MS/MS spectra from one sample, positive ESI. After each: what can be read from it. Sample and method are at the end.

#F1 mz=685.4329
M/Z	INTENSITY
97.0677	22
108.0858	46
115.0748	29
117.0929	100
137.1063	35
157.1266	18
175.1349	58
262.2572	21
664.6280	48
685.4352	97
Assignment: No confident match or formula. Elutes at 540 s.

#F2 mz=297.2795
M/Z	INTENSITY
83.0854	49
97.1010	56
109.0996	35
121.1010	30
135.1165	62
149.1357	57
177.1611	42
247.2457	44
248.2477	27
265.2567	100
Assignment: Composition C19H37O2+; not identified further. Some main peaks are unassigned, so the spectrum may be mixed. Elutes at 413 s.

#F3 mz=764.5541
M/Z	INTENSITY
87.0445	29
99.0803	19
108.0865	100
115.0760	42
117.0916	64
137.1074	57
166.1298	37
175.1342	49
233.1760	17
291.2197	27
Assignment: By mass alone: 137.1074 C8H13N2+, 117.0916 C6H13O2+, 115.0760 C6H11O2+. Elutes at 505 s.

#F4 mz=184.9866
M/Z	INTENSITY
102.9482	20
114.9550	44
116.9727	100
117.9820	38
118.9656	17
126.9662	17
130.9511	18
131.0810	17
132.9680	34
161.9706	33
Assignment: Reads as inorganic or metal-containing ion. Elutes at 524 s.

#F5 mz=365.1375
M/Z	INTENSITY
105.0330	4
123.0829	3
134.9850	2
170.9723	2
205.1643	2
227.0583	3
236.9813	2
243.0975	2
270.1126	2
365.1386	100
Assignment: Ion formula probably C20H22NaO5+. Elutes at 407 s.

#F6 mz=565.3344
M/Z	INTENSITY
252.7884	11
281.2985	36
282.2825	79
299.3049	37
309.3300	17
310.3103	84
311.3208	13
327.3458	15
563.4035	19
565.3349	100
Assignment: Not annotated. Elutes at 493 s.

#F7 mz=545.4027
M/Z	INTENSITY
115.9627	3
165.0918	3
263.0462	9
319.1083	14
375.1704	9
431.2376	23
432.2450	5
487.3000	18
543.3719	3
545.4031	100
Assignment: By mass alone: 165.0918 C10H13O2+. Elutes at 407 s.

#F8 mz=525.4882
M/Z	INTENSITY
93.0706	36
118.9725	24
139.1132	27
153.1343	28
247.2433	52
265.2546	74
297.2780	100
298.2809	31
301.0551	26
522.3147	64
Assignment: Ion formula probably C33H65O4+. Some main peaks are unassigned, so the spectrum may be mixed. Elutes at 542 s.

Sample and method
Sample origin: Homo sapiens
Instrument: maXis
Material: stool
Clinical group: rotavirus vaccine non-responder
Recent antibiotic use: Never
Extract: ethanol extraction
Study: CMI - UVA Fecal Metabolomics 10.11.2018
